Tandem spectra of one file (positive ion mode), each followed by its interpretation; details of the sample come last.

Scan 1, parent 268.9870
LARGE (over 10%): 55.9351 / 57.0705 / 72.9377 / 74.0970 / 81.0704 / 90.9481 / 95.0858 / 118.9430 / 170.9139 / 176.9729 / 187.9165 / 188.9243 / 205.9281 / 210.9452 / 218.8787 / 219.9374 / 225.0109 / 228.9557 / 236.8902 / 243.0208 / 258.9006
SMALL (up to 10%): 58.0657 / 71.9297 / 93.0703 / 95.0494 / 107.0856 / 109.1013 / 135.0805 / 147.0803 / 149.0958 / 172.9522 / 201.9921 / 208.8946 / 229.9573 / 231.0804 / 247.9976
Reads as iron adduct ion (FeC11H10O3Na+). (p = 0.80). Retention 39 s.

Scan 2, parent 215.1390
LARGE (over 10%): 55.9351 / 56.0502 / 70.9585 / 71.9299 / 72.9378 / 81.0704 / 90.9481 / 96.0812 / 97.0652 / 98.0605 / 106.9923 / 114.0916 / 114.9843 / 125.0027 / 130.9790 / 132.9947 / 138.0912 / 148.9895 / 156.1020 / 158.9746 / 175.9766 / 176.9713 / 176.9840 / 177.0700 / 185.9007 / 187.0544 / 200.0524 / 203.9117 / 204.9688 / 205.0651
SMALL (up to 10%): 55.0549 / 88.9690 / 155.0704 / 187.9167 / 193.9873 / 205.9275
Ion formula probably C10H19N2O3+. Some main peaks are unassigned, so the spectrum may be mixed. Retention 38 s.

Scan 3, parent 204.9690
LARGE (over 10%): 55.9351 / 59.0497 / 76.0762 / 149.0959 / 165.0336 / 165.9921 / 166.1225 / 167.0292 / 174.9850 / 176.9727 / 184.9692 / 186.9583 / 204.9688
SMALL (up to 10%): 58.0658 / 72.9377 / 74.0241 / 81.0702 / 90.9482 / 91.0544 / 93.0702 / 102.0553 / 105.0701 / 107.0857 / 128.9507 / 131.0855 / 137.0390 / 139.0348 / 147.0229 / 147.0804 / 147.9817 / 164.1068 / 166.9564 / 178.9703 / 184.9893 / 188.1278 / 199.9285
Losses from the precursor: H2O to 186.9583. Formula: undetermined. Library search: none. Retention 37 s.

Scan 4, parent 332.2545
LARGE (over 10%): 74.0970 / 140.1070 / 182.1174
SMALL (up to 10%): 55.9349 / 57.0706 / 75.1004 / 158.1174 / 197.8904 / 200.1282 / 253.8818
By mass alone: 158.1174 C8H16NO2+, 140.1070 C8H14NO+, 74.0970 C4H12N+. Tentative formulas, best first: C16H34N3O4+ (60% of fragment height). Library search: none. Retention 35 s.

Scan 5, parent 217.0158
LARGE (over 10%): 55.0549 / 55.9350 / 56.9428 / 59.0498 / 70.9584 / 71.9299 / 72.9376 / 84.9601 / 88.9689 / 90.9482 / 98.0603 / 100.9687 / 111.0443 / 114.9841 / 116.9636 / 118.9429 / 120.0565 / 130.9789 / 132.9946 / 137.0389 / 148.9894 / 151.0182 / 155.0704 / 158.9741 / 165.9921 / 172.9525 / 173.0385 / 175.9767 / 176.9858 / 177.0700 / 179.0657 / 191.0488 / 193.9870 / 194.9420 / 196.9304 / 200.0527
Reads as iron adduct ion (FeC7H13O4+). (p = 0.91). Retention 40 s.

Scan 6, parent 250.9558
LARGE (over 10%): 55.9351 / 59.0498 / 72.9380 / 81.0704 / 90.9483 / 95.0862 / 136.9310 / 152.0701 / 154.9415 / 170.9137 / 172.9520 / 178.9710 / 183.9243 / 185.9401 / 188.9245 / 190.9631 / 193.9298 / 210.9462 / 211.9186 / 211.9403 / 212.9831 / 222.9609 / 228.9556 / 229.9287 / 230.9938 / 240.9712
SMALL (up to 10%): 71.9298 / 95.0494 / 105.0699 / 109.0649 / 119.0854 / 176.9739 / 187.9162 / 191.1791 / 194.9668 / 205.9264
Reads as inorganic or metal-containing ion. (p = 0.80). Retention 36 s.

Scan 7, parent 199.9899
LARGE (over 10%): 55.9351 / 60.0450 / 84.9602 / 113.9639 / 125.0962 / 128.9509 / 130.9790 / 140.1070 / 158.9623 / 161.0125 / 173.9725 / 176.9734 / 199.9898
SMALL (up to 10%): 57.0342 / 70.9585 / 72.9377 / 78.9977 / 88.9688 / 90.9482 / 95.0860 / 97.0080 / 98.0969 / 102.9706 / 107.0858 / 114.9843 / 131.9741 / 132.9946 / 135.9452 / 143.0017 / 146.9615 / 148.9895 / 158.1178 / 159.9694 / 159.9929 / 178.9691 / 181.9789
Reads as inorganic or metal-containing ion. (p = 0.80). Retention 41 s.

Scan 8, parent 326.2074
LARGE (over 10%): 74.0970 [C4H12N+] / 152.0703 [C8H10NO2+] / 260.8535 / 278.8648 / 280.8980 / 309.8509
SMALL (up to 10%): 55.9350 / 57.0705 [C4H9+] / 59.0497 / 72.9376 / 75.1003 / 83.0496 / 90.9481 / 93.0705 / 107.0857 / 109.0648 / 158.9743 / 170.9139 / 187.1113 [C13H15O+] / 187.9161 / 188.9237 / 194.0808 [C10H12NO3+] / 210.9448 / 219.8112 / 227.9476 / 228.9561 / 245.9586 / 293.8512 / 304.8447 / 304.8930 / 305.8519 / 308.8928
Ion formula probably C16H28N3O4+. (p = 0.89). Retention 37 s.

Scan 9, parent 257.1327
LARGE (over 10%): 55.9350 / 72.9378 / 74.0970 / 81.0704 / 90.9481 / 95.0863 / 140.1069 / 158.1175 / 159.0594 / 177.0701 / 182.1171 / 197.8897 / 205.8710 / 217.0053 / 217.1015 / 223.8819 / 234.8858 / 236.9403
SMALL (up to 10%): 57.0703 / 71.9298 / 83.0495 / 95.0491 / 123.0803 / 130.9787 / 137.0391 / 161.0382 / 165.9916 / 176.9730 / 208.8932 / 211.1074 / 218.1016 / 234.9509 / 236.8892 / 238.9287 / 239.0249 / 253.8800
By mass alone: 158.1175 C8H16NO2+, 140.1069 C8H14NO+, 95.0491 C6H7O+, 83.0495 C5H7O+, 81.0704 C6H9+, 74.0970 C4H12N+, 57.0703 C4H9+. Formula: undetermined. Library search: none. Retention 39 s.

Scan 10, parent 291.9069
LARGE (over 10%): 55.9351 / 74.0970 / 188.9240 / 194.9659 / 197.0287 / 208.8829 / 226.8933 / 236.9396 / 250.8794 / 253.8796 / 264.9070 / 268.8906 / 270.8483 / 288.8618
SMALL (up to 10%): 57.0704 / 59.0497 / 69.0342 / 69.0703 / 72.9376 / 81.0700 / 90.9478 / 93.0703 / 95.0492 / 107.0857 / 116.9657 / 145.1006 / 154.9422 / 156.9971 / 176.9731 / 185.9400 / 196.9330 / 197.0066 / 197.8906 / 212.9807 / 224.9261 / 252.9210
Reads as inorganic or metal-containing ion. (p = 0.65). Retention 37 s.

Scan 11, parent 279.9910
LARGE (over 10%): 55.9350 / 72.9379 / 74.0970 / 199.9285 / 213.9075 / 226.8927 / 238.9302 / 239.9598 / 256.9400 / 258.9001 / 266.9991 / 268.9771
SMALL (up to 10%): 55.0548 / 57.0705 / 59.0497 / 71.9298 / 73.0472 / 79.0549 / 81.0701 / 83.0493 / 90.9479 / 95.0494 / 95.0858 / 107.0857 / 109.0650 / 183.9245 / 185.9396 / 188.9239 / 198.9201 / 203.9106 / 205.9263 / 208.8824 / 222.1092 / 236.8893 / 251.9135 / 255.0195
By mass alone: 79.0549 C6H7+, 74.0970 C4H12N+, 59.0497 C3H7O+, 57.0705 C4H9+, 55.0548 C4H7+. Formula: undetermined. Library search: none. Retention 38 s.

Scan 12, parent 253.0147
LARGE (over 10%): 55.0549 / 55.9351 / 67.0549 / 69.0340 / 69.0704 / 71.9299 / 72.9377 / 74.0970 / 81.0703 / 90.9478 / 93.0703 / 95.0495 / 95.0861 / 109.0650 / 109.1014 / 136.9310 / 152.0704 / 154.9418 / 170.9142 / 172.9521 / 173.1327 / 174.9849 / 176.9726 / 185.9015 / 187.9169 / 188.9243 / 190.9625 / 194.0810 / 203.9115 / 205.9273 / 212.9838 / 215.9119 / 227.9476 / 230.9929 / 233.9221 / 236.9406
Reads as inorganic or metal-containing ion. (p = 0.80). Retention 38 s.

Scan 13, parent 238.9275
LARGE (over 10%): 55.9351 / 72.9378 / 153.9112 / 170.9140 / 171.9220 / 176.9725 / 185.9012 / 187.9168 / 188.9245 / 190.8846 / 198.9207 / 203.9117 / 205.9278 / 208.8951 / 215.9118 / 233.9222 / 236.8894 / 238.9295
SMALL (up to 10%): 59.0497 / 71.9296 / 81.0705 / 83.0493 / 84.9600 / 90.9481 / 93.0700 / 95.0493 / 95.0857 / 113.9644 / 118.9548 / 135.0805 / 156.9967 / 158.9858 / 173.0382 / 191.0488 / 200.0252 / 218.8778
Reads as inorganic or metal-containing ion. (p = 0.80). Retention 38 s.

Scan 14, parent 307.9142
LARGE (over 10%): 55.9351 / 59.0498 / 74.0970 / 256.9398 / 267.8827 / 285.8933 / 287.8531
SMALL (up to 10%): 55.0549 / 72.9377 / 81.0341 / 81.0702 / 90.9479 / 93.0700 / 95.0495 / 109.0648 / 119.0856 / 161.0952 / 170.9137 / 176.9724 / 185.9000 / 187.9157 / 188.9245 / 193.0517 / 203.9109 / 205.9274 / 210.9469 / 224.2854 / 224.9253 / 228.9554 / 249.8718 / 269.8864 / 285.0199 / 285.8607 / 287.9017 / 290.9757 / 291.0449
Reads as inorganic or metal-containing ion. (p = 0.80). Retention 39 s.

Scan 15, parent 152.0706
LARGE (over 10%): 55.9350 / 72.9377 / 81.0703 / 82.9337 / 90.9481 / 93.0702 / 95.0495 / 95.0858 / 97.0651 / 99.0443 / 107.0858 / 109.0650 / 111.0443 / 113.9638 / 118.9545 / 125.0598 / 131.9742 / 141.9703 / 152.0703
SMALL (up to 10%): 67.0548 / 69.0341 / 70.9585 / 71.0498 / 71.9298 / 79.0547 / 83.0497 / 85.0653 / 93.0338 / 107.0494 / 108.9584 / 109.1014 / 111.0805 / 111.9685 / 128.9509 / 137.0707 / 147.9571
Ion formula probably C8H10NO2+. Some main peaks are unassigned, so the spectrum may be mixed. Retention 37 s.

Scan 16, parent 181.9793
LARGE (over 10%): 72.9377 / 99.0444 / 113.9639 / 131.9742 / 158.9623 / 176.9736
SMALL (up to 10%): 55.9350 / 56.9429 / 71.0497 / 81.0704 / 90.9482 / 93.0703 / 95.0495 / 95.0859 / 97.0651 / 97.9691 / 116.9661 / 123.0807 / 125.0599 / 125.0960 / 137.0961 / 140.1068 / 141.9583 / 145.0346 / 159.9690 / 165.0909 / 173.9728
Reads as inorganic or metal-containing ion. (p = 0.80). Retention 40 s.

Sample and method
Source given for the study: environmental samples
Instrument: Q Exactive HF
Preparation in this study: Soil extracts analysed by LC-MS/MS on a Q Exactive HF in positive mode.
Setting: forest
Material: forest soil
Method: positive mode LC-MS/MS, Q Exactive HF
Data set: Tuebingen Forest Soil Meta-Metabolome
Tags: Soil, Meta-Metabolome
MassIVE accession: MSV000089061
